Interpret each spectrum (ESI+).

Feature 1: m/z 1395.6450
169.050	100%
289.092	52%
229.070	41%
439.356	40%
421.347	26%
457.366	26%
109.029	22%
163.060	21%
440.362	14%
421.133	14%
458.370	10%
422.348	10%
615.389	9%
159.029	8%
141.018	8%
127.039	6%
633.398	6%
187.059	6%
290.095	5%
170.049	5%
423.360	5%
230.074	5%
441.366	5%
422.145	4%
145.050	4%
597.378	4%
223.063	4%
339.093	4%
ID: Low-mass fragments fit 169.050 C8H9O4+, 159.029 C6H7O5+, 127.039 C6H7O3+, 109.029 C6H5O2+. RT 4.8 min.

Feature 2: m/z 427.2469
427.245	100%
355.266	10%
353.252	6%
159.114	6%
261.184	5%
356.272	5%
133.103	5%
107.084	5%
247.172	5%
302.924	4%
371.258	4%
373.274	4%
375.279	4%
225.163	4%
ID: Ion formula probably C24H36NaO5+. A better scan would help confirm this. RT 4.8 min.

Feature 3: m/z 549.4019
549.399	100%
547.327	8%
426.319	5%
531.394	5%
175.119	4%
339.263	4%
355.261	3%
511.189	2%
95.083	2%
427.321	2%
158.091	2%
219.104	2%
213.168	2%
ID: Ion formula C30H53N4O5+; adduct and structure open. A better scan would help confirm this. RT 4.9 min.

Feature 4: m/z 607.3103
166.086	100% "C9H12NO2+"
148.076	27% "C9H10NO+"
291.171	22% "C16H23N2O3+"
167.089	13%
273.159	10% "C16H21N2O2+"
357.143	6%
289.155	4% "C16H21N2O3+"
271.147	4%
527.204	4%
482.227	4%
292.170	3%
180.106	3%
607.306	3%
274.164	3%
231.154	3%
168.100	3%
149.078	2%
504.257	2%
358.155	2%
347.151	2%
272.148	2%
301.160	2%
510.267	2%
592.274	2%
483.231	2%
ID: Likely formula C33H42N4O7 ([M+H]+, ion C33H43N4O7+). Likely class: Tetrapyrroles and derivatives. RT 4.9 min.

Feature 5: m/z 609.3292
180.102	100% "C10H14NO2+"
303.171	37% "C17H23N2O3+"
484.244	17% "C26H34N3O6+ (C7H11NO lost)"
287.142	16% "C19H17N3+•"
181.107	14%
182.083	14% "C12H10N2+•"
554.245	14%
204.087	11% "C8H14NO5+"
304.171	11%
317.150	7% "C17H21N2O4+"
485.244	7% "C30H33N2O4+ (C3H12N2O3 lost)"
124.075	6% "C7H10NO+"
126.054	6%
186.079	6%
164.075	5%
362.176	3%
343.167	3%
570.220	3%
606.316	3%
288.146	2%
138.046	2%
552.204	2%
183.084	2%
257.132	2%
ID: Likely formula C33H44N4O7 ([M+H]+, ion C33H45N4O7+). RT 4.7 min.
Ranked candidates for C33H44N4O7 [M+H]+: CCC1=C(C)C(Cc2[nH]c(Cc3[nH]c(CC4NC(=O)C(C)=C4CCO)c(C)c3CCC(=O)O)c(CCC(=O)O)c2C)NC1=O (30%); CC=C1C(=O)NC(Cc2[nH]c(Cc3[nH]c(=CC4NC(=O)C(C)C4CC)c(=CO)c3CCC(=O)O)c(CCC(=O)O)c2C)C1C (4%); CCC1C(=O)NC(Cc2[nH]c(Cc3[nH]c(C=C4NC(=O)C(C)C4CC)c(C)c3CCC(=O)O)c(CCC(=O)O)c2C)C1=CO (4%); not listed (62%)

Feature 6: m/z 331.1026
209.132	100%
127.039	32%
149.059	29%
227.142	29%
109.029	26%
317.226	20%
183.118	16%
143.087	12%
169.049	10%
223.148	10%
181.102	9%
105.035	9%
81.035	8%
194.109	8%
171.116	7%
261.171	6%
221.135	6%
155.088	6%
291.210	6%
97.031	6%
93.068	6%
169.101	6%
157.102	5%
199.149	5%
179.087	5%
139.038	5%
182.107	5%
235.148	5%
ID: Ion formula probably C14H19O9+. A better scan would help confirm this. Much of the strong signal is not assigned to this ion. RT 5.0 min.

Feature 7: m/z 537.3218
537.321	100% "C25H49N2O8S+ (precursor)"
412.306	68% "C23H42NO5+ (C2H7NO3S lost)"
358.202	26%
126.021	25%
85.029	25% "C4H5O2+"
287.224	19% "C19H29NO+•"
411.325	17%
363.264	14%
413.307	12%
122.027	11% "C3H8NO2S+"
484.254	11%
148.006	10% "C4H6NO3S+"
144.102	10% "C7H14NO2+"
223.208	10%
502.295	9%
269.208	9%
447.241	9% "C22H39O7S+ (C3H10N2O lost)"
162.109	8%
485.255	8%
520.256	7%
414.316	7%
268.219	7%
330.211	6% "C17H32NO3S+"
423.083	6%
381.285	6% "C19H41O7+ (C6H8N2OS lost)"
205.082	6% "C7H13N2O5+"
251.195	6%
448.262	6%
ID: Likely formula C25H48N2O8S ([M+H]+, ion C25H49N2O8S+). RT 4.8 min.
Ranked candidates for C25H48N2O8S [M+H]+: C[N+](C)(C)CC(CC(=O)[O-])OC(=O)CCCCCCCCCCCCCCC(=O)NCCS(=O)(=O)O (in silico) (22%); not listed (78%)

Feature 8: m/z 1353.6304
247.081	100% "C10H15O7+"
169.050	81% "C8H9O4+"
439.358	66% "C30H47O2+"
187.060	56% "C8H11O5+"
457.367	54% "C30H49O3+"
421.347	37% "C30H45O+"
109.029	27% "C6H5O2+"
163.060	25% "C6H11O5+"
440.360	22%
379.125	21% "C15H23O11+"
127.039	18% "C6H7O3+"
458.371	16%
615.389	13%
422.352	12%
248.085	11%
229.071	10% "C10H13O6+"
145.049	9%
597.383	8%
141.018	7% "C6H5O4+"
361.113	7% "C15H21O10+"
241.071	7% "C11H13O6+"
170.053	6%
633.398	6%
616.389	6%
97.029	6% "C5H5O2+"
283.082	6% "C13H15O7+"
223.060	6% "C11H11O5+"
159.028	6% "C6H7O5+"
ID: Likely formula C63H100O31 ([M+H]+, ion C63H101O31+). RT 4.5 min.
Ranked candidates for C63H100O31 [M+H]+: CC(=O)OCC1OC(OC2C(O)COC(OC3C(O)C(C)(C)CC4C5=CCC6C7(C)CCC(OC8OC(C(=O)O)C(O)C(O)C8OC8OC(CO)C(O)C(O)C8OC8OC(CO)C(O)C(O)C8O)C(C)(CO)C7CCC6(C)C5(C)CCC43C)C2O)C(O)C(O)C1OC(C)=O (in silico) (7%); CC(=O)OCC1OC(OC2C(O)COC(OC3C(O)C(C)(C)CC4C5=CCC6C7(C)CCC(OC8OC(C(=O)O)C(O)C(O)C8OC8OC(CO)C(O)C(O)C8OC8OC(CO)C(O)C(O)C8O)C(C)(CO)C7CCC6(C)C5(C)CCC43C)C2O)C(O)C(OC(C)=O)C1O (in silico) (5%); not listed (88%)

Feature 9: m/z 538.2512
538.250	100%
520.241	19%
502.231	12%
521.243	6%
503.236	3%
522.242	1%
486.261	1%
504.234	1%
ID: Losses from the precursor: H2O to 520.241, 2 H2O to 502.231. RT 5.2 min.

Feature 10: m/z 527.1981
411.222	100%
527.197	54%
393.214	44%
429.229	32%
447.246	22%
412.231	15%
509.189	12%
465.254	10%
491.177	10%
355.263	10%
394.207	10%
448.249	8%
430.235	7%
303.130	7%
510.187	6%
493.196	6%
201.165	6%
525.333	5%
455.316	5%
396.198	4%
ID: Losses from the precursor: H2O to 509.189, 2 H2O to 491.177. Ranked ion formulas (unconfirmed): C25H36ClN2O6S+ 0.09. RT 4.9 min.

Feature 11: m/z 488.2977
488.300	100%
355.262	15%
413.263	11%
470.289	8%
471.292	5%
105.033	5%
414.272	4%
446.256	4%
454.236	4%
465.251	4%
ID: Likely formula C26H43NO6 ([M+Na]+, ion C26H43NNaO6+). RT 5.0 min.

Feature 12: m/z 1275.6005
169.050	100% "C8H9O4+"
331.103	52% "C14H19O9+"
109.029	37% "C6H5O2+"
439.357	18% "C30H47O2+"
271.081	16%
421.344	11%
170.053	10%
457.368	9% "C30H49O3+"
211.061	8% "C10H11O5+"
332.105	7%
141.018	6% "C6H5O4+"
127.038	6%
163.058	6%
440.362	5%
159.029	4%
422.351	4%
458.364	4%
139.039	3%
333.112	3%
219.172	2%
597.375	2%
423.358	2%
145.052	2%
403.340	2%
615.394	2%
272.084	2%
ID: Likely Soyasaponin Af, CC(=O)OCC1OC(OC2C(O)COC(OC3C(O)C(C)(C)CC4C5=CCC6C7(C)CCC(OC8OC(C(=O)O)C(O)C(O)C8OC8OC(CO)C(O)C(O)C8O)C(C)(CO)C7CCC6(C)C5(C)CCC43C)C2O)C(OC(C)=O)C(OC(C)=O)C1OC(C)=O or a close isomer (C61H94O28, [M+H]+). RT 5.2 min.
Ranked candidates for C61H94O28 [M+H]+: Soyasaponin Af, CC(=O)OCC1OC(OC2C(O)COC(OC3C(O)C(C)(C)CC4C5=CCC6C7(C)CCC(OC8OC(C(=O)O)C(O)C(O)C8OC8OC(CO)C(O)C(O)C8O)C(C)(CO)C7CCC6(C)C5(C)CCC43C)C2O)C(OC(C)=O)C(OC(C)=O)C1OC(C)=O (78%); not listed (22%)

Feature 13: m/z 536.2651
411.252	100% "C24H36NaO4+ (C2H7NO3S lost)"
536.266	43% "C26H43NNaO7S+ (precursor)"
148.004	34% "C2H7NNaO3S+"
412.255	34%
410.290	21% "C23H40NO5+ (C3H3NaO2S lost)"
393.241	17%
456.307	14%
518.256	10% "C26H41NNaO6S+ (H2O lost)"
438.296	9%
126.022	7% "C2H8NO3S+"
413.265	7%
519.254	7%
375.234	6% "C21H36NaO2S+ (C5H7NO5 lost)"
500.238	6%
518.205	5%
121.101	4% "C9H13+"
520.203	4%
457.320	4%
249.182	4%
520.243	4%
409.298	3%
439.295	3%
353.249	3%
213.163	3%
394.244	3%
519.197	3%
128.015	3%
412.316	3%
ID: Likely CC(CCC(=O)NCCS(=O)(=O)O)C1CCC2C3C(O)CC4CC(=O)CCC4(C)C3CC(O)C12C or a close isomer (C26H43NO7S, [M+Na]+). RT 4.6 min.

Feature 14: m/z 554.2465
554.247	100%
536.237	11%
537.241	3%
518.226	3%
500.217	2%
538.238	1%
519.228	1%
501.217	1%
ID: Losses from the precursor: H2O to 536.237, 2 H2O to 518.226. RT 4.6 min.

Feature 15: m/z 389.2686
355.263	100%
213.164	23% "C16H21+ (C8H16O4 lost)"
147.117	21% "C11H15+"
199.149	20% "C15H19+ (C9H18O4 lost)"
337.252	20%
145.102	19% "C11H13+"
119.086	17% "C9H11+"
159.117	15% "C12H15+"
157.102	14% "C12H13+"
356.266	14%
319.242	14%
133.101	14% "C10H13+"
161.132	13% "C12H17+"
107.085	13% "C8H11+"
353.247	12% "C24H33O2+ (2 H2O lost)"
211.148	11% "C16H19+ (C8H18O4 lost)"
225.162	11%
173.133	10% "C13H17+"
105.069	9% "C8H9+"
171.116	9% "C13H15+"
149.133	9% "C11H17+"
227.178	9%
371.256	9%
175.146	8%
121.101	8% "C9H13+"
229.159	8% "C16H21O+ (C8H16O3 lost)"
241.195	7% "C18H25+ (C6H12O4 lost)"
201.166	7%
ID: Ion formula C24H37O4+; adduct and structure open. RT 4.7 min.

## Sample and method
Organism: Acinonyx jubatus
Acquired on: maXis
Preparation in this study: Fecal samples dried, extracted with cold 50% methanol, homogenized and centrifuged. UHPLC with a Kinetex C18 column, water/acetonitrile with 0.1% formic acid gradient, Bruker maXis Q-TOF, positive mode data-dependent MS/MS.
Method: C18 UHPLC, maXis Q-TOF, positive mode
Extract: 50% methanol
Material: feces
Treatment: diet transition phase 2
Project: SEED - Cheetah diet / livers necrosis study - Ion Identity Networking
